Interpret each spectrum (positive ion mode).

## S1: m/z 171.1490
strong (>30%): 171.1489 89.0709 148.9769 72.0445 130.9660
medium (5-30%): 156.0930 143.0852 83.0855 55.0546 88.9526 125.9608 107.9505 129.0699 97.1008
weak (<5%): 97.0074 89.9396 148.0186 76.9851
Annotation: [M+H]+ of C9H18N2O; best candidate, uncertain: 3-Cyclohexyl-1,1-dimethylurea, CN(C)C(=O)NC1CCCCC1. RT 250 s.

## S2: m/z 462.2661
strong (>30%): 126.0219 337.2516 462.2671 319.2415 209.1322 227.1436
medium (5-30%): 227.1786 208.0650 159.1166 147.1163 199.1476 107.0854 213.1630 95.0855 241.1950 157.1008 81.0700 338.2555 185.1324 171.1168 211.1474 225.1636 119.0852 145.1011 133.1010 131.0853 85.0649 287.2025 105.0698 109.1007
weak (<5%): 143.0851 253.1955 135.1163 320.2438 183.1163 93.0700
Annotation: Ion formula probably C26H40NO4S+. Estimated probability 0.64. RT 250 s.
Peak assignments: 462.2671: C26H40NO4S+ (precursor) | 337.2516: C24H33O+ (C2H7NO3S lost) | 319.2415: C24H31+ (C2H9NO4S lost) | 287.2025: C16H31O2S+ (C10H9NO2 lost) | 253.1955: C19H25+ | 241.1950: C18H25+ | 227.1786: C17H23+ | 227.1436: C16H19O+ | 225.1636: C17H21+ | 213.1630: C16H21+ | 211.1474: C16H19+ | 209.1322: C16H17+ | 199.1476: C15H19+ | 185.1324: C14H17+ | 183.1163: C14H15+ | 171.1168: C13H15+ | 159.1166: C12H15+ | 157.1008: C12H13+ | 147.1163: C11H15+ | 145.1011: C11H13+ | 143.0851: C11H11+ | 135.1163: C10H15+ | 133.1010: C10H13+ | 131.0853: C10H11+ | 126.0219: C2H8NO3S+ | 119.0852: C9H11+ | 109.1007: C8H13+ | 107.0854: C8H11+ | 105.0698: C8H9+ | 95.0855: C7H11+ | 93.0700: C7H9+ | 85.0649: C5H9O+ | 81.0700: C6H9+

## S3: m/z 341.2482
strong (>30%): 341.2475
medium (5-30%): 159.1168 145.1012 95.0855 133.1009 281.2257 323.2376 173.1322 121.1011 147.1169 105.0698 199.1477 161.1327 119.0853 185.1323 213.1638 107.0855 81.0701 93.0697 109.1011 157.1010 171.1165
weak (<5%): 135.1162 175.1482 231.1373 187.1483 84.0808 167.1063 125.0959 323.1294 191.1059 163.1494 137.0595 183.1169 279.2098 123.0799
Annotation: Mass differences fit H2O to 323.2376. By mass alone: 173.1322 C13H17+, 171.1165 C13H15+, 161.1327 C12H17+, 159.1168 C12H15+, 157.1010 C12H13+, 147.1169 C11H15+, 145.1012 C11H13+, 135.1162 C10H15+, 133.1009 C10H13+, 125.0959 C8H13O+, 121.1011 C9H13+, 119.0853 C9H11+, 109.1011 C8H13+, 107.0855 C8H11+, 105.0698 C8H9+, 95.0855 C7H11+, 93.0697 C7H9+, 84.0808 C5H10N+, 81.0701 C6H9+. RT 251 s.

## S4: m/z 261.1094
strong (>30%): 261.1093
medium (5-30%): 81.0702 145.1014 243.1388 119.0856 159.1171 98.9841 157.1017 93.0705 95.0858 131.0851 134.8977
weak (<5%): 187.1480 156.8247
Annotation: Ion formula probably C13H18NaO4+. Estimated probability 0.74. RT 251 s.
Ranked candidates for C13H18O4 [M+Na]+: CC(=O)OCC1C2C=CC(C2)C1COC(C)=O, p=0.29 | none of these, p=0.71
Peak assignments: 261.1093: C13H18NaO4+ (precursor) | 159.1171: C12H15+ (CH3NaO4 lost) | 157.1017: C12H13+ (CH5NaO4 lost) | 145.1014: C11H13+ (C2H5NaO4 lost) | 131.0851: C10H11+ (C3H7NaO4 lost) | 119.0856: C9H11+ (C4H7NaO4 lost) | 95.0858: C7H11+ (C6H7NaO4 lost) | 93.0705: C7H9+ (C6H9NaO4 lost) | 81.0702: C6H9+ (C7H9NaO4 lost)

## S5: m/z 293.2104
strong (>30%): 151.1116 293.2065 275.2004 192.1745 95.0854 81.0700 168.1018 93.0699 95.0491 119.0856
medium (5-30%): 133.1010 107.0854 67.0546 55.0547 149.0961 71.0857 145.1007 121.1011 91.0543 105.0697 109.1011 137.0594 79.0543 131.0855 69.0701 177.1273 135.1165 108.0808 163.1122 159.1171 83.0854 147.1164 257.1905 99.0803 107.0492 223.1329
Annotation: Mass differences fit H2O to 275.2004. By mass alone: 163.1122 C11H15O+, 159.1171 C12H15+, 151.1116 C10H15O+, 149.0961 C10H13O+, 147.1164 C11H15+, 145.1007 C11H13+, 135.1165 C10H15+, 133.1010 C10H13+, 131.0855 C10H11+, 121.1011 C9H13+, 119.0856 C9H11+, 109.1011 C8H13+, 107.0854 C8H11+, 107.0492 C7H7O+, 105.0697 C8H9+, 99.0803 C6H11O+, 95.0854 C7H11+, 95.0491 C6H7O+, 93.0699 C7H9+, 91.0543 C7H7+, 83.0854 C6H11+, 81.0700 C6H9+, 79.0543 C6H7+, 71.0857 C5H11+, 69.0701 C5H9+, 67.0546 C5H7+, 55.0547 C4H7+. RT 251 s.

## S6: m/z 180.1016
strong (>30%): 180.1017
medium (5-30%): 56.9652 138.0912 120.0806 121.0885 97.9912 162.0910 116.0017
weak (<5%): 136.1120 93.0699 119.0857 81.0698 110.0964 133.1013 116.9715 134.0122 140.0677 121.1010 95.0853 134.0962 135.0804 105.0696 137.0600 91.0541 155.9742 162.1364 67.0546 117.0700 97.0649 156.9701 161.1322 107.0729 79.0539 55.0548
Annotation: Composition C10H14NO2+; not identified further. Estimated probability 0.99. RT 252 s.
Peak assignments: 180.1017: C10H14NO2+ (precursor) | 162.0910: C10H12NO+ (H2O lost) | 138.0912: C8H12NO+ (C2H2O lost) | 137.0600: C8H9O2+ (C2H5N lost) | 136.1120: C9H14N+ (CO2 lost) | 135.0804: C9H11O+ (CH3NO lost) | 134.0962: C9H12N+ (CH2O2 lost) | 121.1010: C9H13+ (CHNO2 lost) | 121.0885: C8H11N+• | 120.0806: C8H10N+ (C2H4O2 lost) | 119.0857: C9H11+ (CH3NO2 lost) | 117.0700: C9H9+ (CH5NO2 lost) | 110.0964: C7H12N+ (C3H2O2 lost) | 105.0696: C8H9+ (C2H5NO2 lost) | 97.0649: C6H9O+ (C4H5NO lost) | 95.0853: C7H11+ (C3H3NO2 lost) | 93.0699: C7H9+ (C3H5NO2 lost) | 91.0541: C7H7+ (C3H7NO2 lost) | 81.0698: C6H9+ (C4H5NO2 lost) | 67.0546: C5H7+ (C5H7NO2 lost)

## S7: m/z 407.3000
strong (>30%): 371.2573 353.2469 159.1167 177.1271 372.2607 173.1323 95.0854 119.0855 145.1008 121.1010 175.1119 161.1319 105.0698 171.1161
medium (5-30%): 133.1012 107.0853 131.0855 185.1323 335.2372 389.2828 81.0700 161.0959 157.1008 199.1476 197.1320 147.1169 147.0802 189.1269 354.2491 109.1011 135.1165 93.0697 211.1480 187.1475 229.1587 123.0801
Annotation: Ion C24H40NO4+, likely [M+NH4]+ of C24H36O4; structure open. What was isolated is the M+1 isotope of that ion. Estimated probability 0.78. RT 252 s.

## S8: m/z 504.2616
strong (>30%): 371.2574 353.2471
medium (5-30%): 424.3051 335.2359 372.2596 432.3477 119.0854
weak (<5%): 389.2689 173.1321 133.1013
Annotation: Ion C24H42NO8S+, likely [M+NH4]+ of C24H38O8S; structure open. Much of the strong signal is not assigned to this ion. RT 253 s.

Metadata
Sample origin: Mus musculus
Instrument: Q Exactive
Preparation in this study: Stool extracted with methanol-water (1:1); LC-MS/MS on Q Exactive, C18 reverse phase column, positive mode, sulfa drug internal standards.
This injection: extract: methanol-water (1:1); strain: C57BL/6N; treatment: BBS (control); method: C18 reverse phase, positive mode, Q Exactive; sleep: ad libitum; latitude and longitude as deposited: 42.06 N, 87.67 W; time: post stress; material: stool
Study: ONR Primary - Stool
